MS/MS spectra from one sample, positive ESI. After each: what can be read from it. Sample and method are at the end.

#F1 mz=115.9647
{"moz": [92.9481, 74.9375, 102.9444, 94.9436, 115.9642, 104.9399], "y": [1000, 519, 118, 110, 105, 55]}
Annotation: Likely inorganic or metal-containing ion. Estimated probability 0.80. Retention 301 s.

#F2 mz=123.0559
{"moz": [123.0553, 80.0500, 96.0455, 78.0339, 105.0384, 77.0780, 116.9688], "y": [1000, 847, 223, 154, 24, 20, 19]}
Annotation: Likely Nicotinamide, NC(=O)c1cccnc1 (C6H6N2O, [M+H]+). Likely class: Pyridines and derivatives. Estimated probability 0.89. Retention 299 s.
Chance of each structure for C6H6N2O [M+H]+: Nicotinamide, NC(=O)c1cccnc1 (89%) | none of these (11%)
Peak assignments: 123.0553 = C6H7N2O+ (precursor) | 96.0455 = C5H6NO+ (loss of HCN) | 80.0500 = C5H6N+ (loss of HNCO) | 78.0339 = C5H4N+ (loss of CH3NO)

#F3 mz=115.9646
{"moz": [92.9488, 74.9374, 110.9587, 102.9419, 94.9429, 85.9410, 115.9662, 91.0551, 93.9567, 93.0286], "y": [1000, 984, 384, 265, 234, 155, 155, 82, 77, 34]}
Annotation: Likely inorganic or metal-containing ion. Estimated probability 0.80. Retention 287 s.

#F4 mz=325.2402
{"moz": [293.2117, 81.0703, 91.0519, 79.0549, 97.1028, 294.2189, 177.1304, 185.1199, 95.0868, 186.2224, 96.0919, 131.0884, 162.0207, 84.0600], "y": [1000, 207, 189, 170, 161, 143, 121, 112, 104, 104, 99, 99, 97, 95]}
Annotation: Ion formula probably C19H33O4+. Estimated probability 0.55. Retention 264 s.
Peak assignments: 293.2117 = C18H29O3+ (loss of CH4O) | 97.1028 = C7H13+ | 95.0868 = C7H11+ | 81.0703 = C6H9+ | 79.0549 = C6H7+

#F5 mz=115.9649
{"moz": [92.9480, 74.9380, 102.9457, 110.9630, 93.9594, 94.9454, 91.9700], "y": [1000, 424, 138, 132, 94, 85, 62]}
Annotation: Likely inorganic or metal-containing ion. Estimated probability 0.80. Retention 295 s.

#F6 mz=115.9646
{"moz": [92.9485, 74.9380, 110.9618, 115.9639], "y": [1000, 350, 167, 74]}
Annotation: Likely inorganic or metal-containing ion. Estimated probability 0.80. Retention 298 s.

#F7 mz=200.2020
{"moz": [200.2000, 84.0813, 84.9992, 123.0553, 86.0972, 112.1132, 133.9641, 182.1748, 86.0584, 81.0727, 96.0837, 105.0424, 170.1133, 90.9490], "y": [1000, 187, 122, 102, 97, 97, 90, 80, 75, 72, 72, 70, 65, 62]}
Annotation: Ion formula probably C12H26NO+. Retention 261 s.

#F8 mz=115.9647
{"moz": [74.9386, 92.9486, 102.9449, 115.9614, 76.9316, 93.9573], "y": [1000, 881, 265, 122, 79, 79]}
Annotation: Likely inorganic or metal-containing ion. Estimated probability 0.80. Retention 302 s.

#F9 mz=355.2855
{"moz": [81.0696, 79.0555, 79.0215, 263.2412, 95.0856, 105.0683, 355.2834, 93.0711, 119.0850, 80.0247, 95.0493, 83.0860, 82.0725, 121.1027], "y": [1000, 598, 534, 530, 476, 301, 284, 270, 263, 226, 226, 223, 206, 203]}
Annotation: Ion formula probably C21H39O4+. Estimated probability 0.88. Retention 275 s.
Peak assignments: 355.2834 = C21H39O4+ (precursor) | 121.1027 = C9H13+ | 119.0850 = C9H11+ | 95.0856 = C7H11+ | 95.0493 = C6H7O+ | 93.0711 = C7H9+ | 83.0860 = C6H11+ | 81.0696 = C6H9+ | 79.0555 = C6H7+

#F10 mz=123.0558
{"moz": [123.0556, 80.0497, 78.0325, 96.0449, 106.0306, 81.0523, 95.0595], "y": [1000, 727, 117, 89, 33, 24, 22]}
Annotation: Likely Nicotinamide, NC(=O)c1cccnc1 (C6H6N2O, [M+H]+). Likely class: Pyridines and derivatives. Estimated probability 0.90. Retention 298 s.
Chance of each structure for C6H6N2O [M+H]+: Nicotinamide, NC(=O)c1cccnc1 (90%) | none of these (10%)
Peak assignments: 123.0556 = C6H7N2O+ (precursor) | 96.0449 = C5H6NO+ (loss of HCN) | 80.0497 = C5H6N+ (loss of HNCO) | 78.0325 = C5H4N+ (loss of CH3NO)

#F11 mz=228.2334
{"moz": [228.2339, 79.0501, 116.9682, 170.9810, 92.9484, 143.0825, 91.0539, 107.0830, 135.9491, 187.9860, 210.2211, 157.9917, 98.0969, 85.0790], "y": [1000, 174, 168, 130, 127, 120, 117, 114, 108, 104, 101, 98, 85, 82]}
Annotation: Precursor loses H2O to 210.2211. Small ions: 98.0969 C6H12N+. No formula scored well. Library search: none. Retention 293 s.

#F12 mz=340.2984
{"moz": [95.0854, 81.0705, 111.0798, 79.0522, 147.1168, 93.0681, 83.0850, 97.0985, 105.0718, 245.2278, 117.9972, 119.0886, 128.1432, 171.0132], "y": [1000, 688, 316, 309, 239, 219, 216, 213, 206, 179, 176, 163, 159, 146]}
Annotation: Small ions: 128.1432 C8H18N+, 83.0850 C6H11+, 81.0705 C6H9+. No formula scored well. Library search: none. Retention 275 s.

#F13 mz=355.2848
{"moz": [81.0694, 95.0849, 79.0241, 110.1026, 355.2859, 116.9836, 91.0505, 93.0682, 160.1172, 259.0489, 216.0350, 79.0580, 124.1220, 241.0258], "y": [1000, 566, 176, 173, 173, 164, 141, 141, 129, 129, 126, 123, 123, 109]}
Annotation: Ion formula probably C21H39O4+. Some main peaks are unassigned, so the spectrum may be mixed. Retention 274 s.

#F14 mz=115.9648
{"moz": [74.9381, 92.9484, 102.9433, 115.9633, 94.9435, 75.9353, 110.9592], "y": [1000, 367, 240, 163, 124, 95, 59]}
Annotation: Likely inorganic or metal-containing ion. Estimated probability 0.80. Retention 289 s.

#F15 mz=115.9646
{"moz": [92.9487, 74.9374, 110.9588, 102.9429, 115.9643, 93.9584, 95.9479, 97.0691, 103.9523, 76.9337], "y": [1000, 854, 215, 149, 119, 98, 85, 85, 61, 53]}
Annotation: Likely inorganic or metal-containing ion. Estimated probability 0.80. Retention 285 s.

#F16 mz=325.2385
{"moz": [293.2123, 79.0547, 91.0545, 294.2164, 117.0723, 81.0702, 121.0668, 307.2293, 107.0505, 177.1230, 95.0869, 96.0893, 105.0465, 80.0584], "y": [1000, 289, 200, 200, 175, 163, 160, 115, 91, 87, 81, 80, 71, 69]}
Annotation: Ion formula probably C19H33O4+. Estimated probability 0.80. Retention 263 s.
Peak assignments: 307.2293 = C19H31O3+ (loss of H2O) | 293.2123 = C18H29O3+ (loss of CH4O) | 107.0505 = C7H7O+ | 95.0869 = C7H11+ | 91.0545 = C7H7+ | 81.0702 = C6H9+ | 79.0547 = C6H7+

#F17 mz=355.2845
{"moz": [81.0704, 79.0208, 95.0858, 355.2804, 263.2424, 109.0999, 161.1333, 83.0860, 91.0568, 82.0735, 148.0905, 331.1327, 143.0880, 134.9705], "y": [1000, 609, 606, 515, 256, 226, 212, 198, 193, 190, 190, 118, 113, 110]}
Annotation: Small ions: 95.0858 C7H11+, 83.0860 C6H11+, 81.0704 C6H9+. No formula scored well. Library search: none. Retention 277 s.

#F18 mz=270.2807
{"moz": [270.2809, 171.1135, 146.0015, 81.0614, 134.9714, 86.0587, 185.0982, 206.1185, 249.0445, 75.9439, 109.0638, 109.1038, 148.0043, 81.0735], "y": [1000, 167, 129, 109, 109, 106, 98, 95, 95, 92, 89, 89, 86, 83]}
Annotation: Ion formula probably C17H36NO+. A better scan would help confirm this. Retention 295 s.

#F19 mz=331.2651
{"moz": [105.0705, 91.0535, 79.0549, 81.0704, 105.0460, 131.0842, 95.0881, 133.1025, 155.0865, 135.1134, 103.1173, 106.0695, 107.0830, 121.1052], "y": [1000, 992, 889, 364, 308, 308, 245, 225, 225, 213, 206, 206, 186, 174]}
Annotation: Small ions: 133.1025 C10H13+, 105.0705 C8H9+, 81.0704 C6H9+, 79.0549 C6H7+. No formula scored well. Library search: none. Retention 265 s.

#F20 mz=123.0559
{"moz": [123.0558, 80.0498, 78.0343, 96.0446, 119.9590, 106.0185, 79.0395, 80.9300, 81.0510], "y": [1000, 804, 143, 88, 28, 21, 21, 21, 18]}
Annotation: Likely Nicotinamide, NC(=O)c1cccnc1 (C6H6N2O, [M+H]+). Likely class: Pyridines and derivatives. Estimated probability 0.89. Retention 297 s.
Chance of each structure for C6H6N2O [M+H]+: Nicotinamide, NC(=O)c1cccnc1 (89%) | none of these (11%)
Peak assignments: 123.0558 = C6H7N2O+ (precursor) | 96.0446 = C5H6NO+ (loss of HCN) | 80.0498 = C5H6N+ (loss of HNCO) | 78.0343 = C5H4N+ (loss of CH3NO)

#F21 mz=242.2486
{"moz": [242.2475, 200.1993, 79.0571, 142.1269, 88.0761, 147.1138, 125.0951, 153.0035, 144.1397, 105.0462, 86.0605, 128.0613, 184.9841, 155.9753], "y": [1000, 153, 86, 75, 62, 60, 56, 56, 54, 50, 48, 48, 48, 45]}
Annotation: Ion formula probably C15H32NO+. A better scan would help confirm this. Retention 266 s.

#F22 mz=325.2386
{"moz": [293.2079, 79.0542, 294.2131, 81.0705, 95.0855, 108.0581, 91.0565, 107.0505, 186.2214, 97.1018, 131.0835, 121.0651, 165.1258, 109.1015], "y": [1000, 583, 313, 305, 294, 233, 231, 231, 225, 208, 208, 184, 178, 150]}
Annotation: Ion formula probably C19H33O4+. A better scan would help confirm this. Retention 262 s.

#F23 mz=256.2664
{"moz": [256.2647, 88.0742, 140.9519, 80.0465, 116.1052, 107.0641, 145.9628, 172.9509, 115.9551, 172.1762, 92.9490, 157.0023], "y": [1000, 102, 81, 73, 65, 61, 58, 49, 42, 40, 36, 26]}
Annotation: Ion formula C16H34NO+; adduct and structure open. A better scan would help confirm this. Retention 279 s.

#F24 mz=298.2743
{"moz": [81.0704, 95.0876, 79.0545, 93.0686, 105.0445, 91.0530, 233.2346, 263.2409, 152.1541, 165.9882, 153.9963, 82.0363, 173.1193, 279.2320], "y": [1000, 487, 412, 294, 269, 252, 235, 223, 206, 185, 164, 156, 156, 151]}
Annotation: Ion formula C18H36NO2+; adduct and structure open. Some main peaks are unassigned, so the spectrum may be mixed. Retention 262 s.

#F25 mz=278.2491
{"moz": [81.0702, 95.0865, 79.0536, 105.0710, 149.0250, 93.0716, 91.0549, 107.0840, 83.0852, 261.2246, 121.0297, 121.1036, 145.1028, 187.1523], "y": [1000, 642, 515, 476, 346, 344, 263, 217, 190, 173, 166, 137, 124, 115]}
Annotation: Ion formula probably C18H32NO+. Estimated probability 0.84. Retention 261 s.
Peak assignments: 145.1028 = C11H13+ | 105.0710 = C8H9+ | 95.0865 = C7H11+ | 91.0549 = C7H7+ | 83.0852 = C6H11+ | 81.0702 = C6H9+ | 79.0536 = C6H7+

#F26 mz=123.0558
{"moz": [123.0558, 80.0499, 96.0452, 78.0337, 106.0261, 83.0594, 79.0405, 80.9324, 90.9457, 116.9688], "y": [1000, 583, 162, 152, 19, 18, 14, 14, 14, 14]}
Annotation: Likely Nicotinamide, NC(=O)c1cccnc1 (C6H6N2O, [M+H]+). Likely class: Pyridines and derivatives. Estimated probability 0.90. Retention 296 s.
Chance of each structure for C6H6N2O [M+H]+: Nicotinamide, NC(=O)c1cccnc1 (90%) | none of these (10%)
Peak assignments: 123.0558 = C6H7N2O+ (precursor) | 96.0452 = C5H6NO+ (loss of HCN) | 80.0499 = C5H6N+ (loss of HNCO) | 78.0337 = C5H4N+ (loss of CH3NO)

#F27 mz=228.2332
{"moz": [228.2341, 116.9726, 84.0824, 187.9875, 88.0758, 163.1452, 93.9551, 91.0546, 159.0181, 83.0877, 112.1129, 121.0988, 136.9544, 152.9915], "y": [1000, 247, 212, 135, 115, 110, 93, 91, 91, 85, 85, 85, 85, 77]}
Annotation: Small ions: 112.1129 C7H14N+, 88.0758 C4H10NO+, 84.0824 C5H10N+. Often a marker: 84.0824 (lysine or pipecolate immonium); isomers are possible. No formula scored well. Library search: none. Retention 292 s.

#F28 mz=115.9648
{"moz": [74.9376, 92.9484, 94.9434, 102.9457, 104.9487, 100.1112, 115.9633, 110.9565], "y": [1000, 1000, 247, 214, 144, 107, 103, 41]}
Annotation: Likely inorganic or metal-containing ion. Estimated probability 0.80. Retention 297 s.

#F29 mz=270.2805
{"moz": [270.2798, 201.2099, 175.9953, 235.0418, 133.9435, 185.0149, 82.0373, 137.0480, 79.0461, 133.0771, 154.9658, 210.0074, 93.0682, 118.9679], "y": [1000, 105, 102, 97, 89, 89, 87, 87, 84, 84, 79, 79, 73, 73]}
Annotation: Ion formula probably C17H36NO+. Retention 297 s.

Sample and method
Species: Mus musculus
Instrument: maXis
Material: footpad tissue
Title: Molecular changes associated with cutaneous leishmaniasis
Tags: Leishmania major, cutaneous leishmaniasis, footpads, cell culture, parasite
